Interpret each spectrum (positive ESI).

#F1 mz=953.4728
(89.0238, 10) (C3H5O3+)
(95.0859, 11) (C7H11+)
(109.1016, 19) (C8H13+)
(127.0390, 15) (C6H7O3+)
(141.0182, 18) (C6H5O4+)
(145.0495, 10) (C6H9O4+)
(149.1325, 8)
(177.1636, 11) (C13H21+)
(189.1637, 10) (C14H21+)
(201.1637, 9) (C15H21+)
(203.1796, 25) (C15H23+)
(207.1741, 10) (C14H23O+)
(215.1792, 8) (C16H23+)
(217.1947, 16) (C16H25+)
(229.1945, 11) (C17H25+)
(231.0500, 11) (C9H11O7+)
(317.2108, 8) (C20H29O3+)
(365.3208, 10) (C27H41+)
(405.3510, 28) (C30H45+)
(423.3619, 100) (C30H47O+)
(481.3679, 9) (C32H49O3+)
(493.3661, 12)
Call: Best ion formula, uncertain: C48H73O19+. It comes off at 7.2 min.

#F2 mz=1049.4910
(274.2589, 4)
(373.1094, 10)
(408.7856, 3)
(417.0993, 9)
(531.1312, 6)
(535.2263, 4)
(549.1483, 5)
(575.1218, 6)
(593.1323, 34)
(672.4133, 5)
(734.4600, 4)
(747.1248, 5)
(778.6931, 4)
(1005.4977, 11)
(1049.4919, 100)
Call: Best ion formula, uncertain: C51H78NaO21+. It comes off at 7.3 min.

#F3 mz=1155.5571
(85.0289, 15) (C4H5O2+)
(95.0861, 6) (C7H11+)
(111.0443, 6) (C6H7O2+)
(127.0391, 26) (C6H7O3+)
(129.0547, 7) (C6H9O3+)
(141.0184, 7) (C6H5O4+)
(145.0495, 41) (C6H9O4+)
(177.1637, 9) (C13H21+)
(189.1636, 9) (C14H21+)
(191.1796, 6) (C14H23+)
(201.1636, 11) (C15H21+)
(203.1797, 12) (C15H23+)
(205.1592, 6) (C14H21O+)
(217.1947, 15) (C16H25+)
(231.0498, 20) (C9H11O7+)
(249.0598, 12) (C9H13O8+)
(365.3187, 8)
(405.3513, 25)
(423.3617, 100)
(441.3729, 5) (C30H49O2+)
(581.3821, 7)
(599.3919, 6)
Call: Best ion formula, uncertain: C55H88NaO24+. This ion alone may not settle the call. It comes off at 7.3 min.

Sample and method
Organism: Galega officinalis
Acquired on: Orbitrap Fusion
Setting: botanical garden, adult live plants
Data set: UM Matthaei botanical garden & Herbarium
